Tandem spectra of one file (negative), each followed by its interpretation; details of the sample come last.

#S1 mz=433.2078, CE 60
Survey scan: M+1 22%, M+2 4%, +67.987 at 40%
strong, over 30% at m/z 313.0721; 119.0503 [C8H7O-]; 299.9917; 343.0823.
medium, 10 to 30% at m/z 65.0034 [C4HO-]; 193.0144 [C9H5O5-]; 125.0245 [C6H5O3-]; 225.1499 [C13H21O3-]; 300.9992; 271.0615; 151.0038; 97.0295 [C5H5O2-]; 107.0139; 93.0346 [C6H5O-]; 83.0139 [C4H3O2-]; 71.0139 [C3H3O2-].
weak, up to 10% at m/z 163.0035; 59.0139 [C2H3O2-]; 68.9954; 121.0296 [C7H5O2-]; 165.0197 [C8H5O4-]; 143.0504 [C10H7O-].
-> Ion formula C20H33O10-; adduct and structure open. It comes off at 5.4 min.

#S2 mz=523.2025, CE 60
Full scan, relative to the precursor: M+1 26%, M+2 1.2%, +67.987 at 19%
strong, over 30% at m/z 327.1241 [C19H19O5-]; 312.1005; 59.0139 [C2H3O2-]; 89.0245 [C3H5O3-]; 311.0920; 183.1027 [C10H15O3-]; 71.0139 [C3H3O2-].
medium, 10 to 30% at m/z 256.1112 [C16H16O3-•]; 296.1051; 283.0985 [C17H15O4-]; 149.0454 [C5H9O5-]; 167.0715 [C9H11O3-]; 145.0296 [C9H5O2-]; 101.0245 [C4H5O3-]; 267.0670 [C16H11O4-]; 139.1129 [C9H15O-]; 211.0765 [C14H11O2-]; 295.0964; 73.0295 [C3H5O2-].
weak, up to 10% at m/z 125.0247 [C6H5O3-]; 223.0770 [C15H11O2-]; 238.0643.
-> Tentative composition C22H35O14-. It comes off at 5.5 min.

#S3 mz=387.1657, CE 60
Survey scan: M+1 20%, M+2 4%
strong, over 30% at m/z 68.9958; 313.1295 [C15H21O7- (C3H6O2 lost)]; 112.9856; 167.0714 [C9H11O3-].
medium, 10 to 30% at m/z 59.0139 [C2H3O2-]; 387.1664 [C18H27O9- precursor]; 122.0374 [C7H6O2-•].
weak, up to 10% at m/z 135.0453 [C8H7O2-]; 312.1214; 149.0608 [C9H9O2-]; 85.0297 [C4H5O2-]; 71.0139; 121.0296; 73.0295; 87.0087; 245.0936; 93.0347; 195.0667; 108.0219; 69.0347; 89.0243; 137.0246.
-> Ion formula C18H27O9-; adduct and structure open. It comes off at 5.4 min.

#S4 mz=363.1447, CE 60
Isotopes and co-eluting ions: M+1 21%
strong, over 30% at m/z 167.0715 [C9H11O3- from *Oc1ccc(CCCO)cc1O]; 122.0374 [C7H6O2-•]; 121.0296 [C7H5O2- from *c1ccc(O)c(OC)c1].
medium, 10 to 30% at m/z 149.0609 [C9H9O2- from *c1ccc(CCCO)cc1O]; 134.0375 [C8H6O2-•]; 179.0715 [C10H11O3-]; 146.0374 [C9H6O2-•]; 166.0637 [C9H10O3-•]; 164.0480 [C9H8O3-•].
weak, up to 10% at m/z 161.0609 [C10H9O2-]; 135.0453 [C8H7O2-]; 93.0346 [C6H5O-]; 165.0560 [C9H9O3- from *Oc1ccc(CCCO)cc1O]; 221.0824 [C12H13O4-]; 108.0218; 150.0323; 147.0458; 145.0299; 287.1033; 111.0451; 162.0326; 136.0403.
-> [M-H]- of C19H24O7, probably COc1cc(C(O)C(CO)Oc2ccc(CCCO)cc2O)ccc1O. It comes off at 5.4 min.
Structure candidates for C19H24O7 [M-H]-, most likely first: COc1cc(C(O)C(CO)Oc2ccc(CCCO)cc2O)ccc1O 72% | not listed 28%

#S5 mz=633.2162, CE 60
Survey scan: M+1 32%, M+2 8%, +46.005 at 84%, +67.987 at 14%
strong, over 30% at m/z 565.2296 [C28H37O12- (CHNaO2 lost)]; 59.0140 [C2H3O2-]; 550.2047; 419.1707 [C22H27O8-].
medium, 10 to 30% at m/z 358.1068 [C19H18O7-•]; 138.0326 [C7H6O3-•]; 123.0091; 112.9858 [C2H2NaO4-]; 373.1277 [C18H22NaO7-]; 124.0167 [C6H4O3-•]; 153.0563 [C8H9O3-]; 68.9958 [CH2NaO2-]; 202.0630 [C12H10O3-•]; 441.1555 [C24H25O8-]; 405.1562 [C21H25O8-]; 359.1145 [C19H19O7-]; 311.0557 [C17H11O6-]; 233.0821 [C13H13O4-]; 401.1605 [C22H25O7-]; 404.1481 [C21H24O8-•]; 297.0408 [C16H9O6-]; 125.0242 [C6H5O3-].
-> Ion C29H38NaO14-, likely [M-H+HCOONa]- of C28H38O12; structure open. Another ion of the same compound would help confirm this. It comes off at 5.5 min.

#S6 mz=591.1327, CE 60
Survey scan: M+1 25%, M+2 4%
strong, over 30% at m/z 477.1409; 68.9958 [CF3-]; 125.0244 [C6H5O3-].
medium, 10 to 30% at m/z 169.0144 [C7H5O5-]; 313.0568 [C13H13O9-]; 112.9857 [C2F3O2-]; 124.0167 [C6H4O3-•]; 107.0140; 57.0346 [C3H5O-]; 123.0089.
weak, up to 10% at m/z 151.0035; 163.0771; 78.0111; 53.0185; 71.0138; 79.0190; 95.0139; 97.0296; 53.0157; 96.9696; 69.0347; 141.0193.
-> Tentatively Lindleyin, CC(=O)CCc1ccc(OC2OC(COC(=O)c3cc(O)c(O)c(O)c3)C(O)C(O)C2O)cc1 or a related isomer (C23H26O11, [M+CF3COO]-). Another ion of the same compound would help confirm this. It comes off at 5.4 min.

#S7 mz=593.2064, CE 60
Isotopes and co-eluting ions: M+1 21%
strong, over 30% at m/z 68.9958 [CH2NaO2-]; 112.9857 [C2H2NaO4-].
weak, up to 10% at m/z 78.9591; 59.0138; 529.0627; 96.9694; 116.9286; 212.8785; 140.0451.
-> Tentative composition C23H38NaO16-. Another ion of the same compound would help confirm this. It comes off at 5.6 min.

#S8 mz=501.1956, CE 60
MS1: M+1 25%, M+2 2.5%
strong, over 30% at m/z 68.9958 [CH2NaO2-]; 112.9857 [C2H2NaO4-].
weak, up to 10% at m/z 119.0505; 313.0724.
-> Tentative composition C21H34NaO12-. Another ion of the same compound would help confirm this. It comes off at 5.4 min.

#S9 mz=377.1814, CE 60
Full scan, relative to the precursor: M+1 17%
strong, over 30% at m/z 135.0453 [C8H7O2-]; 205.0383; 114.9518; 78.9591.
medium, 10 to 30% at m/z 85.0660 [C5H9O-]; 161.0482; 96.9696; 107.0504 [C7H7O-]; 59.0138 [C2H3O2-]; 137.0610 [C8H9O2-]; 345.1153; 160.0410; 134.0376 [C8H6O2-•]; 108.0216 [C6H4O2-•].
weak, up to 10% at m/z 294.8001; 71.0139 [C3H3O2-]; 109.0300 [C6H5O2-]; 121.0294 [C7H5O2-]; 122.0620; 184.9588; 162.9545; 110.9696.
-> Tentative composition C17H29O9-. It comes off at 5.4 min.

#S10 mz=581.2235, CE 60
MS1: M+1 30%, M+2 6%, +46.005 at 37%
strong, over 30% at m/z 389.1604 [C21H25O7-]; 175.0399 [C10H7O3-].
medium, 10 to 30% at m/z 190.0639 [C11H10O3-•]; 191.0716 [C11H11O3-]; 208.0741 [C11H12O4-•]; 98.9393; 205.0869 [C12H13O3-]; 147.0454 [C9H7O2-]; 176.0483 [C10H8O3-•]; 189.0561 [C11H9O3-]; 145.0296 [C9H5O2-]; 174.0326 [C10H6O3-•].
weak, up to 10% at m/z 163.0405 [C9H7O3-]; 222.0901; 137.0249 [C7H5O3-]; 119.0500 [C8H7O-]; 151.0402 [C8H7O3-]; 188.0481; 113.9265; 535.2247; 59.0137 [C2H3O2-]; 128.9498.
-> Tentatively Tortoside B (Manglieside E), COc1cc(C2OCC(Cc3cc(OC)c(OC4OC(CO)C(O)C(O)C4O)c(OC)c3)C2CO)cc(OC)c1O or a related isomer (C28H38O13, [M-H]-). It comes off at 5.6 min.

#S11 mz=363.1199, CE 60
strong, over 30% at m/z 167.0714 [C9H11O3-]; 121.0296 [C7H5O2-]; 122.0374 [C7H6O2-•].
medium, 10 to 30% at m/z 287.1040 [C15H15N2O4- (C2H4O3 lost)]; 179.0715 [C10H11O3-]; 146.0375 [C9H6O2-•]; 149.0607 [C9H9O2-]; 134.0375 [C8H6O2-•]; 166.0635 [C9H10O3-•]; 136.0406 [C7H6NO2-]; 164.0355 [C8H6NO3-]; 93.0346 [C6H5O-]; 82.0299 [C4H4NO-]; 164.0485 [C9H8O3-•].
weak, up to 10% at m/z 161.0607 [C10H9O2-]; 196.0615 [C9H10NO4-]; 135.0453 [C8H7O2-]; 165.0557 [C9H9O3-]; 194.0462 [C9H8NO4-]; 94.0299 [C5H4NO-]; 221.0816 [C12H13O4-]; 83.0137.
-> Ion C17H19N2O7-, likely [M-H]- of C17H20N2O7; structure open. A better scan would help confirm this. The spectrum may be mixed. It comes off at 5.4 min.

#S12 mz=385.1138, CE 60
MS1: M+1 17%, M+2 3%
strong, over 30% at m/z 121.0296 [C7H5O2-].
medium, 10 to 30% at m/z 263.0775 [C10H15O8-].
weak, up to 10% at m/z 59.0139 [C2H3O2-]; 85.0296 [C4H5O2-]; 71.0139 [C3H3O2-]; 113.0245 [C5H5O3-]; 68.9983; 67.0189; 87.0088; 111.0086; 86.0010; 91.0401; 95.0138; 83.0138; 385.1172 [C17H21O10- precursor]; 139.0038; 89.0245; 69.0347; 77.0397; 57.0344.
-> Tentatively COC1C(C(=O)O)OC(OCC(O)COC(=O)c2ccccc2)C(O)C1O or a related isomer (C17H22O10, [M-H]-). Likely class: Organooxygen compounds. It comes off at 5.4 min.

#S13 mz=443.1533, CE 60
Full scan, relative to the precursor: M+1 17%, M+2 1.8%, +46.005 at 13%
strong, over 30% at m/z 68.9958 [CH2NaO2-]; 112.9857 [C2H2NaO4-].
weak, up to 10% at m/z 78.9592; 96.9697.
-> Tentative composition C18H28NaO11-. Another ion of the same compound would help confirm this. It comes off at 5.5 min.

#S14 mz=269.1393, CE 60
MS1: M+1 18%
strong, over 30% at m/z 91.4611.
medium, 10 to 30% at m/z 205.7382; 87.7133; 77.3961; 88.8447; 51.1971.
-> Ion formula C14H21O5-; adduct and structure open. A better scan would help confirm this. Much of the strong signal is not assigned to this ion. It comes off at 5.5 min.

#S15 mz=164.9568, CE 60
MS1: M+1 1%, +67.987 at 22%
strong, over 30% at m/z 78.9591 [O3P- (CH3NaO3 lost)]; 96.9697 [H2O4P- (CHNaO2 lost)].
weak, up to 10% at m/z 108.0218.
-> Tentative composition CH3NaO6P-. Another ion of the same compound would help confirm this. It comes off at 5.4 min.

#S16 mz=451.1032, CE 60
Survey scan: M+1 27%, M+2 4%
strong, over 30% at m/z 341.0667 [C18H13O7-]; 189.0196; 109.0295 [C6H5O2-].
medium, 10 to 30% at m/z 123.0453 [C7H7O2-]; 177.0196 [C9H5O4-]; 124.0166 [C6H4O3-•]; 217.0146; 123.0090; 190.0274 [C10H6O4-•]; 161.0246 [C9H5O3-]; 108.0219 [C6H4O2-•]; 133.0296 [C8H5O2-].
weak, up to 10% at m/z 219.0296 [C11H7O5-]; 191.0350 [C10H7O4-]; 311.0773; 151.0399 [C8H7O3-]; 216.0066; 231.0300 [C12H7O5-]; 167.0352 [C8H7O4-]; 134.0373; 117.0349 [C8H5O-]; 147.0454 [C9H7O2-].
-> Ion C24H19O9-, likely [M-H]- of C24H20O9; structure open. It comes off at 5.5 min.
Structure candidates for C24H20O9 [M-H]-, most likely first: Cinchonain-Ib, O=C1CC(c2ccc(O)c(O)c2)c2c(cc(O)c3c2OC(c2ccc(O)c(O)c2)C(O)C3)O1 30% | cinchonain Id, O=C1CC(c2ccc(O)c(O)c2)c2c(O)cc3c(c2O1)CC(O)C(c1ccc(O)c(O)c1)O3 21% | O=C1CC(c2ccc(O)c(O)c2)c2c(cc3c(c2O)CC(O)C(c2ccc(O)c(O)c2)O3)O1 5% | not listed 44%

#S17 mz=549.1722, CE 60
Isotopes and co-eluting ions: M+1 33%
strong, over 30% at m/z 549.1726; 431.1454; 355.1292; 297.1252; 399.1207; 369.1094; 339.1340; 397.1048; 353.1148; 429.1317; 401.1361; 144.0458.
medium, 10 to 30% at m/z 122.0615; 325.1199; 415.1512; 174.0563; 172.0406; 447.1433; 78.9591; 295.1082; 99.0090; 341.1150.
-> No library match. No formula scored well. Precursor loses C6H12O6 to 369.1094. Low-mass fragments fit 122.0615 C7H8NO-, 99.0090 C4H3O3-. It comes off at 5.4 min.

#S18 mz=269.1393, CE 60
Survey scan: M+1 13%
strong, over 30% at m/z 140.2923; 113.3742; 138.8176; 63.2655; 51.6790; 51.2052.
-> Tentative composition C14H21O5-. A better scan would help confirm this. Much of the strong signal is not assigned to this ion. It comes off at 5.4 min.

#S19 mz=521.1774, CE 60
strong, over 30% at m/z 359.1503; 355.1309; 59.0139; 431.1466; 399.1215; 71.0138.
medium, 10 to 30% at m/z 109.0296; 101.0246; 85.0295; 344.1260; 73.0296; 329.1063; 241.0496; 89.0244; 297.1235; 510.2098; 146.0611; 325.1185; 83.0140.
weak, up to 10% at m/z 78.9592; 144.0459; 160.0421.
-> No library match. No formula scored well. Low-mass fragments fit 109.0296 C6H5O2-, 101.0246 C4H5O3-, 89.0244 C3H5O3-, 85.0295 C4H5O2-, 83.0140 C4H3O2-, 73.0296 C3H5O2-, 71.0138 C3H3O2-, 59.0139 C2H3O2-. The spectrum may be mixed. It comes off at 5.4 min.

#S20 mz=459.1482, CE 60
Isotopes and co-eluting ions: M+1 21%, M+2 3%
strong, over 30% at m/z 68.9958 [CH2NaO2-]; 112.9857 [C2H2NaO4-].
-> Ion formula C18H28NaO12-; adduct and structure open. Another ion of the same compound would help confirm this. It comes off at 5.6 min.

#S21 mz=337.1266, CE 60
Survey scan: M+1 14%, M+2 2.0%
strong, over 30% at m/z 68.9958 [CH2NaO2-]; 112.9857 [C2H2NaO4-].
weak, up to 10% at m/z 78.9593.
-> Tentative composition C15H22NaO7-. Another ion of the same compound would help confirm this. It comes off at 5.4 min.

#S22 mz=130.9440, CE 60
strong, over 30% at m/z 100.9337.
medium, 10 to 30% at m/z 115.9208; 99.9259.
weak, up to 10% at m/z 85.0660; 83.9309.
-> Reads as inorganic or metal-containing ion. It comes off at 5.4 min.

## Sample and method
Organism or sample type: Quercus ilex
Acquired on: Thermo Q Exactive Orbitrap
Sample metadata: time: day 12; material: leaf; treatment: control (watered, not inoculated); method: negative mode; chromatography: Reversed phase; ACQUITY UPLC BEH C18 (100 x 2.1mm,1.7um)
Dataset: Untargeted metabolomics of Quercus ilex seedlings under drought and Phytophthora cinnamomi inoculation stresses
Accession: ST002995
